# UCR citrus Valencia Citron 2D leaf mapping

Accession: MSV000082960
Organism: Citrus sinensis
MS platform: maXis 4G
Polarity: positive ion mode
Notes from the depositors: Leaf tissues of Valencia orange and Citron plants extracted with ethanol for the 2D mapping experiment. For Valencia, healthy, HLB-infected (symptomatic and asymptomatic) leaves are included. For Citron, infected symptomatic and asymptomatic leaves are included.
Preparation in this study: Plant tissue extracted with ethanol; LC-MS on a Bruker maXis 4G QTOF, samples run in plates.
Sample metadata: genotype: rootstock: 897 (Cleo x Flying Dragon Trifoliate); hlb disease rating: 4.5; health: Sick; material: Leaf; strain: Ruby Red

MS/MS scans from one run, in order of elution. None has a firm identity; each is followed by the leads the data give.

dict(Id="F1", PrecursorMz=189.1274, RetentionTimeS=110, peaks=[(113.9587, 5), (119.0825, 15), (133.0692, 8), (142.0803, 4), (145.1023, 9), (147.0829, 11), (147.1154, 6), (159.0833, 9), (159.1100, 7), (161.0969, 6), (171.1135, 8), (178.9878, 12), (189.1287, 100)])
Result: Precursor loses C2H4 to 161.0969. Ion formula C13H17O+; adduct and structure open. This scan alone may not settle the call.

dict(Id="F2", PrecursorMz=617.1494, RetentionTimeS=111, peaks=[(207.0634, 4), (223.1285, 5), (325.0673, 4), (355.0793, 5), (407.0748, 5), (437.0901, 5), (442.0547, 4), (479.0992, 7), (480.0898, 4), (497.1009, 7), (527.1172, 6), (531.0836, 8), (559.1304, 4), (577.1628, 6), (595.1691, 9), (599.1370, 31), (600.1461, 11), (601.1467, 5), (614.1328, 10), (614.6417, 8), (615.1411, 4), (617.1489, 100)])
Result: Precursor loses H2O to 599.1370. Tentative composition C27H30NaO15+.
Ranked candidates for C27H30O15 [M+Na]+: 0.34 Vicenin 2, O=c1cc(-c2ccc(O)cc2)oc2c(C3OC(CO)C(O)C(O)C3O)c(O)c(C3OC(CO)C(O)C(O)C3O)c(O)c12; 0.09 O=c1c(-c2ccc(O)cc2)coc2c(C3OC(CO)C(O)C(O)C3O)c(O)c(C3OC(CO)C(O)C(O)C3O)c(O)c12; 0.57 none of these

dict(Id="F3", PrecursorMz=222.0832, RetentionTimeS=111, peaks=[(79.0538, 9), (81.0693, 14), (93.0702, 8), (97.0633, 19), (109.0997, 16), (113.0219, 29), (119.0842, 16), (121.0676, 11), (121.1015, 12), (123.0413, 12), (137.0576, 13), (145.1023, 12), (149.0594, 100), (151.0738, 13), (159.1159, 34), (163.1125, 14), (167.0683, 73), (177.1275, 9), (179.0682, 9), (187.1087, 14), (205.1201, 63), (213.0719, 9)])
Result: Unassigned.

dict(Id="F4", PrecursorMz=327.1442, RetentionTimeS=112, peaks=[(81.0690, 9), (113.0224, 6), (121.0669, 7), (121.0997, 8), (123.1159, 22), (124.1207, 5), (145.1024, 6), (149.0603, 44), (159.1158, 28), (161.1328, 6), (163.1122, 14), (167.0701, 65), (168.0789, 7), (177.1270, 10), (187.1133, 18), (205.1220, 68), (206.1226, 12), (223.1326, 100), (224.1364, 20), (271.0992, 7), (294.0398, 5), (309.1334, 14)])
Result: Precursor loses H2O to 309.1334. Tentative composition C16H23O7+.

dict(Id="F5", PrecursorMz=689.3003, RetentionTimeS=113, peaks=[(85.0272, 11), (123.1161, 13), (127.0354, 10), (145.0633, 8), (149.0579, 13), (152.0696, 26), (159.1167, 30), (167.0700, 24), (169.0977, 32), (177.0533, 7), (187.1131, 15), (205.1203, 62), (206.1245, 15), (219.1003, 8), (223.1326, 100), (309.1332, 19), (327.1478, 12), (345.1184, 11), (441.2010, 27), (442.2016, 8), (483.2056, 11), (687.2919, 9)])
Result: Tentative composition C32H49O16+. This ion alone may not settle the call.

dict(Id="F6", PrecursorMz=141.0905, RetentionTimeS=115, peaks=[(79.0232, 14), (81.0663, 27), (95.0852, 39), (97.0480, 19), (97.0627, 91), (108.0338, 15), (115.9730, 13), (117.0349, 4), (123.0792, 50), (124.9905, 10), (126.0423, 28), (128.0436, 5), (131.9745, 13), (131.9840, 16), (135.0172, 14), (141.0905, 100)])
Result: Precursor loses H2O to 123.0792, CH2O2 to 95.0852. Tentative composition C8H13O2+. Some main peaks are unassigned, so the spectrum may be mixed.

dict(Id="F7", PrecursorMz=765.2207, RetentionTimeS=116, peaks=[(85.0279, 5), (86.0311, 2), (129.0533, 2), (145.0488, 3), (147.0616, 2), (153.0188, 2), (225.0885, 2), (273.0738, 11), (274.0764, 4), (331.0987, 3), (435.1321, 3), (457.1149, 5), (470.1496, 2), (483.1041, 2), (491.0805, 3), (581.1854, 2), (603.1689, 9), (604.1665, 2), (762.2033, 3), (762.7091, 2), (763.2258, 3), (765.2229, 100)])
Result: Precursor loses C6H10O5 to 603.1689. Tentative composition C33H42NaO19+. Likely class: Flavonoids.
Ranked candidates for C33H42O19 [M+Na]+: 0.10 Troxerutin, CC1OC(OCC2OC(Oc3c(-c4ccc(OCCO)c(OCCO)c4)oc4cc(OCCO)cc(O)c4c3=O)C(O)C(O)C2O)C(O)C(O)C1O; 0.05 CC1OC(OC2C(CO)OC(Oc3c(-c4ccc(OCCO)c(OCCO)c4)oc4cc(OCCO)cc(O)c4c3=O)C(O)C2O)C(O)C(O)C1O; 0.04 CC1OC(OCC2OC(Oc3c(-c4ccc(OCCO)c(O)c4)oc4cc(OCCO)cc(OCCO)c4c3=O)C(O)C(O)C2O)C(O)C(O)C1O; 0.81 none of these

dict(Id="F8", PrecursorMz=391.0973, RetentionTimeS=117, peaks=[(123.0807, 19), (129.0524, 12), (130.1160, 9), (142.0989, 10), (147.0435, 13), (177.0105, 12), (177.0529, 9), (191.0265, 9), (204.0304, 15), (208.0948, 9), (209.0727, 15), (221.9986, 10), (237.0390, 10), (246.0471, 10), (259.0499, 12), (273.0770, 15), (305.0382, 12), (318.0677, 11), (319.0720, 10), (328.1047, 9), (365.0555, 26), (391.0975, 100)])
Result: Tentative composition C17H20NaO9+. This ion alone may not settle the call.

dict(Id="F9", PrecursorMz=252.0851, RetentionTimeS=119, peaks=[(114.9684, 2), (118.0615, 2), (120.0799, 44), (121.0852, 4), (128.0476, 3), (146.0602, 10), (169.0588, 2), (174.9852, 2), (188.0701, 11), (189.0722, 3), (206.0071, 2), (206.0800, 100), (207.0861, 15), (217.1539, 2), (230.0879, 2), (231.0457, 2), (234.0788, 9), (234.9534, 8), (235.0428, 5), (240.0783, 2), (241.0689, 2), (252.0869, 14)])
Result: Precursor loses CH2O2 to 206.0800, CH2O2 + H2O to 188.0701. Tentatively n-carboxyacetyl-d-phenylalanine, O=C(O)CC(=O)NC(Cc1ccccc1)C(=O)O (C12H13NO5, [M+H]+). Likely class: Carboxylic acids and derivatives.
Ranked candidates for C12H13NO5 [M+H]+: 0.69 n-carboxyacetyl-d-phenylalanine, O=C(O)CC(=O)NC(Cc1ccccc1)C(=O)O; 0.31 none of these

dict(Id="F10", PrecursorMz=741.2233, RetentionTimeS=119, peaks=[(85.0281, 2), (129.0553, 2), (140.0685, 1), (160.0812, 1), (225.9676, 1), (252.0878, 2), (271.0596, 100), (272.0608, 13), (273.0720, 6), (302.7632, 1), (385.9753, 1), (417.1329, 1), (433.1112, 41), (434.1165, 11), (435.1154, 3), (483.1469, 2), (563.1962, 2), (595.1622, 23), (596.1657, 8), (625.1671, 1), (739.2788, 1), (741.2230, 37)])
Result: Precursor loses C6H10O4 to 595.1622. Ion C33H41O19+, likely [M+H]+ of C33H40O19; structure open.

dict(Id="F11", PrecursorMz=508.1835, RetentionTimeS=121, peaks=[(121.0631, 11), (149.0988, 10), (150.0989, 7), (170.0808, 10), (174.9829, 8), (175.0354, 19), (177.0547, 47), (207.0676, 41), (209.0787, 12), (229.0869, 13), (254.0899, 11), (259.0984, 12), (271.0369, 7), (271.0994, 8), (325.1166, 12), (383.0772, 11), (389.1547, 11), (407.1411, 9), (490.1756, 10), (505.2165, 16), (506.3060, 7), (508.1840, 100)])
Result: Precursor loses H2O to 490.1756. Tentative composition C24H30NO11+. This scan alone may not settle the call.

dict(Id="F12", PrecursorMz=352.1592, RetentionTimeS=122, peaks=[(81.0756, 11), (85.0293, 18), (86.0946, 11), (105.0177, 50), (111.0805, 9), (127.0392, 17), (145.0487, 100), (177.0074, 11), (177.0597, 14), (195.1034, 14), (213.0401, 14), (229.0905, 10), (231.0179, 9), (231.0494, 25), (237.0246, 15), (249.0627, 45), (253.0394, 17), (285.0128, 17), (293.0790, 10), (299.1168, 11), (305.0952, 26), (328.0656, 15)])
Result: Ion formula C14H26NO9+; adduct and structure open. This scan alone may not settle the call.

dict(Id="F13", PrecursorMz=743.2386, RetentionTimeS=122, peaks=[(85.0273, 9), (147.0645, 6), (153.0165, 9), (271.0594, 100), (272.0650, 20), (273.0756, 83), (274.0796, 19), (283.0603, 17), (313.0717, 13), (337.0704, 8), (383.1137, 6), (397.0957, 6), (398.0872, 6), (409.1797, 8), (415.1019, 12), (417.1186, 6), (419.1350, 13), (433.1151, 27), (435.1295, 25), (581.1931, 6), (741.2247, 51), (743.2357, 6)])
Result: Precursor loses C12H20O10 to 419.1350. Ion C33H43O19+, likely [M+H]+ of C33H42O19; structure open. Likely class: Flavonoids. This scan alone may not settle the call.

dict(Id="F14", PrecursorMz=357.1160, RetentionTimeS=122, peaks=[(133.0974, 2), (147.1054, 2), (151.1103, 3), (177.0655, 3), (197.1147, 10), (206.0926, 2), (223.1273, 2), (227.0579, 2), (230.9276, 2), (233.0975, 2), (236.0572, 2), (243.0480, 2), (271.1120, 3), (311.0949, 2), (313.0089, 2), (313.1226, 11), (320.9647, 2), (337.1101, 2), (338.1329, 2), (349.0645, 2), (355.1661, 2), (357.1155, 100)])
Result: Ion formula C14H22NaO9+; adduct and structure open. This scan alone may not settle the call.

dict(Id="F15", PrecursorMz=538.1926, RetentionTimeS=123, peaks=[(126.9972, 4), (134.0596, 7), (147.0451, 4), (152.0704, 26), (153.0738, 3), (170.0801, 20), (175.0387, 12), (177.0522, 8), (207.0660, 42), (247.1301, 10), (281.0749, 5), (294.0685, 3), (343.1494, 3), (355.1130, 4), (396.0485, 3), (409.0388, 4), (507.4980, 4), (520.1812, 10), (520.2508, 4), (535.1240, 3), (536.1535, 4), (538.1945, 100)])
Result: Precursor loses H2O to 520.1812. Tentative composition C25H32NO12+.

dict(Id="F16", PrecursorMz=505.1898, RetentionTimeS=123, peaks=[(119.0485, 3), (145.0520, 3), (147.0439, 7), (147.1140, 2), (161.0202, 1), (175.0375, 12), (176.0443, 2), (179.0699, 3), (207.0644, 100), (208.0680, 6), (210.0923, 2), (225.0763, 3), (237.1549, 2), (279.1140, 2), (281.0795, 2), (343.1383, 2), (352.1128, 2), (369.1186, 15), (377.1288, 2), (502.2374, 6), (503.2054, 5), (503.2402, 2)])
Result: [M+H]+ of C22H32O13; a weak lead is COc1cc(C=CC(=O)OCC2OC(OCC(O)C(C)(O)CO)C(O)C(O)C2O)cc(OC)c1O or something close to it. Likely class: Fatty Acyls.
Ranked candidates for C22H32O13 [M+H]+: 0.25 COc1cc(C=CC(=O)OCC2OC(OCC(O)C(C)(O)CO)C(O)C(O)C2O)cc(OC)c1O; 0.10 COc1cc(C=CC(=O)OCC2OC(OCC(C)(O)C(O)CO)C(O)C(O)C2O)cc(OC)c1O; 0.65 none of these

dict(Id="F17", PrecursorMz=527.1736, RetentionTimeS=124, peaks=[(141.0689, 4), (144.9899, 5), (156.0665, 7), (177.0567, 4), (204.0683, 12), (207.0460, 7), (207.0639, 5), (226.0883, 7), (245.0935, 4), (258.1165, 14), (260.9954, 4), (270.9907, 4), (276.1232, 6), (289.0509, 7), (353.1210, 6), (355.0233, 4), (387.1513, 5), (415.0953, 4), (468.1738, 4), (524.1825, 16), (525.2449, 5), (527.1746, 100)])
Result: Tentative composition C22H32NaO13+. This ion alone may not settle the call.

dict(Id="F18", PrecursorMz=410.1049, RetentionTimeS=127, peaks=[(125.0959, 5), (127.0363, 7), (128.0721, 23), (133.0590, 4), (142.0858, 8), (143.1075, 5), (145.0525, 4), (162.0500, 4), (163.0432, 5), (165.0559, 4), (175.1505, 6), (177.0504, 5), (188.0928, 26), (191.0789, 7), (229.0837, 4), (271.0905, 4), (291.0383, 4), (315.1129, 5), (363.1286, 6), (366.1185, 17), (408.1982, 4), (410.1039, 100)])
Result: Ion C18H20NO10+, likely [M+H]+ of C18H19NO10; structure open. This scan alone may not settle the call.

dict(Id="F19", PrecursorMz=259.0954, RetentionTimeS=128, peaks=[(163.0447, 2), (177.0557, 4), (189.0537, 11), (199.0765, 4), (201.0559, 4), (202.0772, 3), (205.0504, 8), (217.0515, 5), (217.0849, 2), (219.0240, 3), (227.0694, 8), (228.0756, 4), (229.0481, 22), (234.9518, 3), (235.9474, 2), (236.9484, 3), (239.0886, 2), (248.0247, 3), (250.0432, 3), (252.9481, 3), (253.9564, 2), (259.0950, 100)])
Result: Precursor loses CH4O to 227.0694, C2H2O to 217.0849. Tentative composition C15H15O4+.
Ranked candidates: 0.10 5-Methoxyseselin, COc1cc2c(c3oc(=O)ccc13)C=CC(C)(C)O2 as [M+H]+; 0.05 Methoxy rutaretin, COc1c2c(cc3ccc(=O)oc13)CC(C(C)(C)O)O2 as [M+H-H2O]+; 0.03 COc1cc2ccc(=O)oc2c2c1OC(C)(C)C(O)C2 as [M+H-H2O]+; 0.82 none of these

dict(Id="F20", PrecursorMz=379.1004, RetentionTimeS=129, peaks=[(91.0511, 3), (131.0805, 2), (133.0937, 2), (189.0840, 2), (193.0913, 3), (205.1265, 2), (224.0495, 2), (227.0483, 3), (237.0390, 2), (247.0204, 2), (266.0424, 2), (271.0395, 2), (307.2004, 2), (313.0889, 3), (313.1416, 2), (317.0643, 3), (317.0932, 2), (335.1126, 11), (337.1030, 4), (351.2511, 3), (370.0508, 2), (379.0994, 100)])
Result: Precursor loses CO2 to 335.1126. Tentative composition C16H20NaO9+. This ion alone may not settle the call.

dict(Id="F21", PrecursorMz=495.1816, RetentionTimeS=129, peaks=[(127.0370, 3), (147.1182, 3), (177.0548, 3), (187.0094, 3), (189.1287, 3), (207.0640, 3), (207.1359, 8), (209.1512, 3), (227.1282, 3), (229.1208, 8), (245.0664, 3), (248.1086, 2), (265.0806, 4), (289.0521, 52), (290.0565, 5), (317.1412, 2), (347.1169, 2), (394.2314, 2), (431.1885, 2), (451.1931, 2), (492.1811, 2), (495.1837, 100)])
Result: Ion C22H32NaO11+, likely [M+Na]+ of C22H32O11; structure open. This scan alone may not settle the call.

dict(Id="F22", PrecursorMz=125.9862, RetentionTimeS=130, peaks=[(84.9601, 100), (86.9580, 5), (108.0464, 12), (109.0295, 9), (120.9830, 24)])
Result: Likely calcium adduct ion: CaC3H4NO2+. This scan alone may not settle the call.
